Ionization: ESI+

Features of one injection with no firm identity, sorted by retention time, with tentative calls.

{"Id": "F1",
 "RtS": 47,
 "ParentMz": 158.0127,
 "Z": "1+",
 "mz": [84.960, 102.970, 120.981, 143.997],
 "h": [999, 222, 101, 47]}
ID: Reads as calcium adduct ion (CaC4H8NO3+). (p = 0.67)

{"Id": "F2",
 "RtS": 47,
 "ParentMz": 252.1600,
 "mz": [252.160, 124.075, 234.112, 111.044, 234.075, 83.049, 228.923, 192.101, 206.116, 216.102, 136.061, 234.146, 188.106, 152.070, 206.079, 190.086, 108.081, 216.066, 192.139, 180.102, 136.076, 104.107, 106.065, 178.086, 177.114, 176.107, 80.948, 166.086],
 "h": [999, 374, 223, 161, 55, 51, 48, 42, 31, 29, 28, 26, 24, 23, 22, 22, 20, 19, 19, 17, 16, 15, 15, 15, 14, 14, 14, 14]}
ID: Ion formula probably C14H22NO3+. (p = 0.69).
Peak assignments: 83.049 C5H7O+ | 104.107 C5H14NO+ | 106.065 C7H8N+ | 108.081 C7H10N+ | 111.044 C6H7O2+ | 124.075 C7H10NO+ | 136.076 C8H10NO+ | 152.070 C8H10NO2+ | 180.102 C10H14NO2+ (loss of C4H8O) | 188.106 C12H14NO+ (loss of C2H8O2) | 190.086 C11H12NO2+ (loss of C3H10O) | 192.101 C11H14NO2+ (loss of C3H8O) | 192.139 C12H18NO+ (loss of C2H4O2) | 206.116 C12H16NO2+ (loss of C2H6O) | 252.160 C14H22NO3+ precursor

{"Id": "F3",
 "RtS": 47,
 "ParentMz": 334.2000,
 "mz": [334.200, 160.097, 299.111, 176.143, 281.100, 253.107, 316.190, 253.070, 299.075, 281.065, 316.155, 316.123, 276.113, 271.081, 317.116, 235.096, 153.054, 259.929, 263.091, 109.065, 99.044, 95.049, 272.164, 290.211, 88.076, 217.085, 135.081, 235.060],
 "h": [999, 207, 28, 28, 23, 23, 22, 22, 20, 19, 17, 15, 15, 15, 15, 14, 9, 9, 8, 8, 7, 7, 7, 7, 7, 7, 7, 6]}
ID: Ion formula probably C19H28NO4+. (p = 0.67).
Peak assignments: 153.054 C8H9O3+ | 160.097 C7H14NO3+ | 176.143 C12H18N+ | 235.096 C13H15O4+ (loss of C6H13N) | 316.190 C19H26NO3+ (loss of H2O) | 334.200 C19H28NO4+ precursor

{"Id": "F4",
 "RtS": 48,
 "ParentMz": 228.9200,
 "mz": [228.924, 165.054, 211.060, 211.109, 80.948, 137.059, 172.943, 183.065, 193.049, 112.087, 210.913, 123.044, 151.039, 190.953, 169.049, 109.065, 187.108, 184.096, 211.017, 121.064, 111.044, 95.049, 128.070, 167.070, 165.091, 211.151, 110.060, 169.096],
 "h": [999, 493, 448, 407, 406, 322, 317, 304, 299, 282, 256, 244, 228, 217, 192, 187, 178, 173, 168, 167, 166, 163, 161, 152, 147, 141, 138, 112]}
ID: No confident formula. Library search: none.

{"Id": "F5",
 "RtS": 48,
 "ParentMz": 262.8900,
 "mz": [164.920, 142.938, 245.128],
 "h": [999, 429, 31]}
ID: Reads as inorganic or metal-containing ion. This scan alone may not settle the call. (p = 0.78)

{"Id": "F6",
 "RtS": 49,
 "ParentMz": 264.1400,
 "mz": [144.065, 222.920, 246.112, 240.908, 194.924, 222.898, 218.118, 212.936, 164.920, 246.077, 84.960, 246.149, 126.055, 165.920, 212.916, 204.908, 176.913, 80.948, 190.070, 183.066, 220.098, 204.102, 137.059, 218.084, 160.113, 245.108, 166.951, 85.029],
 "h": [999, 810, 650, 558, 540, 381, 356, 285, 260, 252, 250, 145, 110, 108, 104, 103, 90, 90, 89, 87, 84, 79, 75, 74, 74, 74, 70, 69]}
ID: No confident formula. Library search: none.

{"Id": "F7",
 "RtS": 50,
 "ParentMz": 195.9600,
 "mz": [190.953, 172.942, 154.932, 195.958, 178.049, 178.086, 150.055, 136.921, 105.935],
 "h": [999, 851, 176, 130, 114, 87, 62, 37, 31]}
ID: Reads as inorganic or metal-containing ion. (p = 0.80)

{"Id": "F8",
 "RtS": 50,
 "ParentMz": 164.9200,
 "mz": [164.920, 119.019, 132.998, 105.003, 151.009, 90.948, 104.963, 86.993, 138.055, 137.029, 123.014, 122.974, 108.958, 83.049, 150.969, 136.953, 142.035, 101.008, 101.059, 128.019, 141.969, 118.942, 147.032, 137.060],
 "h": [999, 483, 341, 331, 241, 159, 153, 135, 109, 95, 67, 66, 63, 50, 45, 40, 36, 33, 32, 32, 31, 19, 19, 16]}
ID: No confident formula. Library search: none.

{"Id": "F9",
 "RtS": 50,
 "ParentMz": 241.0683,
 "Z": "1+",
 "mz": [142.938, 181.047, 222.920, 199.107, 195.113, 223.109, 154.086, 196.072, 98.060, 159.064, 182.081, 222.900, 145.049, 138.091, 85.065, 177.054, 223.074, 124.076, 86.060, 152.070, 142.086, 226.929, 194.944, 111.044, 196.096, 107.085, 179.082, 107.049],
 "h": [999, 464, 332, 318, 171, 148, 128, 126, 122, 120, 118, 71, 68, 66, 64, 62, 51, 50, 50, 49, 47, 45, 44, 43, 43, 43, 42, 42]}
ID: Composition C9H14NaO6+; not identified further. This scan alone may not settle the call.

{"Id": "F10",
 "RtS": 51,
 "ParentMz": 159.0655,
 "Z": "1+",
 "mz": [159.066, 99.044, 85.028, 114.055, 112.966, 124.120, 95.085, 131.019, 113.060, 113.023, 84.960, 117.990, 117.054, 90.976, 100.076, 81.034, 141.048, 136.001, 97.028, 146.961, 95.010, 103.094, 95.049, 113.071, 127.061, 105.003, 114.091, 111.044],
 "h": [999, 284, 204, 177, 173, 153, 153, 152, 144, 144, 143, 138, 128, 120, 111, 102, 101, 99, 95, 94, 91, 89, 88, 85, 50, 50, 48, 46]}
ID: Composition C7H11O4+; not identified further. This scan alone may not settle the call.

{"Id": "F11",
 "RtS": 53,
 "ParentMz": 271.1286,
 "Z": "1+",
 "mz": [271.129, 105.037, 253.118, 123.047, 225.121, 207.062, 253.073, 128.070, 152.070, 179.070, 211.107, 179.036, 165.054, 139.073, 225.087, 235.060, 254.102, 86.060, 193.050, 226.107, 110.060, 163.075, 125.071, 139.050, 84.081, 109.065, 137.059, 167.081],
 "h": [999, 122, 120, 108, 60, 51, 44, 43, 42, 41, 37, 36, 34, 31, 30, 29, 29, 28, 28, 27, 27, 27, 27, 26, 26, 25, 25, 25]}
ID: Ion formula probably C12H19N2O5+. This spectrum alone may not be enough to confirm it. (p = 0.75).
Chance of each structure for C12H18N2O5 [M+H]+: 0.20 OCC(O)C=Cc1cnc(CC(O)C(O)CO)cn1 | 0.80 other
Peak assignments: 84.081 C5H10N+ | 86.060 C4H8NO+ | 109.065 C7H9O+ | 110.060 C6H8NO+ | 125.071 C6H9N2O+ | 128.070 C6H10NO2+ | 137.059 C8H9O2+ | 139.050 C6H7N2O2+ | 152.070 C8H10NO2+ | 163.075 C10H11O2+ | 165.054 C9H9O3+ | 167.081 C8H11N2O2+ | 179.070 C10H11O3+ (loss of C2H8N2O2) | 193.050 C10H9O4+ (loss of C2H10N2O) | 211.107 C10H15N2O3+ (loss of C2H4O2) | 225.087 C10H13N2O4+ (loss of C2H6O) | 226.107 C11H16NO4+ (loss of CH3NO) | 253.118 C12H17N2O4+ (loss of H2O) | 254.102 C12H16NO5+ (loss of NH3) | 271.129 C12H19N2O5+ precursor

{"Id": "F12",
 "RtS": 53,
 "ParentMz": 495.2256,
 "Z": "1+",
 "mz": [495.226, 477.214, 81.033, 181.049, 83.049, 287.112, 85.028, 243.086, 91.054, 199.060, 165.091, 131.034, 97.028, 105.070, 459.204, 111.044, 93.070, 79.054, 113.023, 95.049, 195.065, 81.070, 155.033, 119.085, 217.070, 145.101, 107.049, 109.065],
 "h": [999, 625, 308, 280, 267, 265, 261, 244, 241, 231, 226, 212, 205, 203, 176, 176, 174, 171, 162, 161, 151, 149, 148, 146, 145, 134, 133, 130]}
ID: Neutral losses: H2O to 477.214, 2 H2O to 459.204. Tentative formulas, best first: C22H39O10S+, score 0.88. If C22H39O10S+: main product ions: 477.214 C22H37O9S+, 459.204 C22H35O8S+, 287.112 C13H19O7+, 243.086 C11H15O6+, 217.070 C9H13O6+, 199.060 C9H11O5+, 195.065 C10H11O4+, 181.049 C9H9O4+, 165.091 C10H13O2+, 155.033 C7H7O4+, 131.034 C5H7O4+, 119.085 C9H11+, 113.023 C5H5O3+, 111.044 C6H7O2+, 109.065 C7H9O+, 107.049 C7H7O+, 105.070 C8H9+, 97.028 C5H5O2+, 95.049 C6H7O+, 93.070 C7H9+, 91.054 C7H7+, 85.028 C4H5O2+, 83.049 C5H7O+, 81.070 C6H9+, 81.033 C5H5O+, 79.054 C6H7+. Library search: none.

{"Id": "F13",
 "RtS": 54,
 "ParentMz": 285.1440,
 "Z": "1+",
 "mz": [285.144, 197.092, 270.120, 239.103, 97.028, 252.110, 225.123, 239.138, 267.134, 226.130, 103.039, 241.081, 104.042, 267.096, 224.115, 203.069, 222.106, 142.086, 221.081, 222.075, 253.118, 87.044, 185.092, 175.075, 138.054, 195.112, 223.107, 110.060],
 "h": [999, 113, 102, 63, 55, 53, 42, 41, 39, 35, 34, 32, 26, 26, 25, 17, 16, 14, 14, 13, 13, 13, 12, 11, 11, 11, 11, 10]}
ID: Likely Palythene, CC=CNC1=C(OC)C(=NCC(=O)O)CC(O)(CO)C1 (C13H20N2O5, [M+H]+). Class: Carboxylic acids and derivatives. (p = 0.71).
Chance of each structure for C13H20N2O5 [M+H]+: 0.71 Palythene, CC=CNC1=C(OC)C(=NCC(=O)O)CC(O)(CO)C1 | 0.29 other
Peak assignments: 87.044 C4H7O2+ | 97.028 C5H5O2+ | 103.039 C4H7O3+ | 110.060 C6H8NO+ | 138.054 C7H8NO2+ | 142.086 C7H12NO2+ | 175.075 C11H11O2+ | 185.092 C8H13N2O3+ | 195.112 C10H15N2O2+ (loss of C3H6O3) | 197.092 C9H13N2O3+ (loss of C4H8O2) | 203.069 C12H11O3+ (loss of CH10N2O2) | 221.081 C12H13O4+ (loss of CH8N2O) | 222.075 C11H12NO4+ (loss of C2H9NO) | 223.107 C11H15N2O3+ (loss of C2H6O2) | 224.115 C11H16N2O3+• | 225.123 C11H17N2O3+ (loss of C2H4O2) | 239.103 C11H15N2O4+ (loss of C2H6O) | 239.138 C12H19N2O3+ (loss of CH2O2) | 241.081 C10H13N2O5+ (loss of C3H8) | 252.110 C12H16N2O4+• | 253.118 C12H17N2O4+ (loss of CH4O) | 267.134 C13H19N2O4+ (loss of H2O) | 270.120 C12H18N2O5+• | 285.144 C13H21N2O5+ precursor

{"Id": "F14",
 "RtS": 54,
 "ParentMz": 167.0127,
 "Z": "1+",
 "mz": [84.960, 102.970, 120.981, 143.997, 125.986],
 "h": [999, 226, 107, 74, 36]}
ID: Reads as inorganic or metal-containing ion. (p = 0.80)

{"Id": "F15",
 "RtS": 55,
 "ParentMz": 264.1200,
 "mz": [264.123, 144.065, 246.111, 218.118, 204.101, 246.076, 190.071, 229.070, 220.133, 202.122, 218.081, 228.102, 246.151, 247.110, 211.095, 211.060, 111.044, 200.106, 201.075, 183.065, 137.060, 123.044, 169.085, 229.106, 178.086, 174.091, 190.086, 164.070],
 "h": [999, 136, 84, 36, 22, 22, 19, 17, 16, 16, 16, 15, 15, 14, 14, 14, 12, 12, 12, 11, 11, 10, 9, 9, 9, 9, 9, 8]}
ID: Small ions: 144.065 C6H10NO3+, 137.060 C8H9O2+, 123.044 C7H7O2+, 111.044 C6H7O2+. Tentative formulas, best first: C12H19NNaO4+, score 0.09. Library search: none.
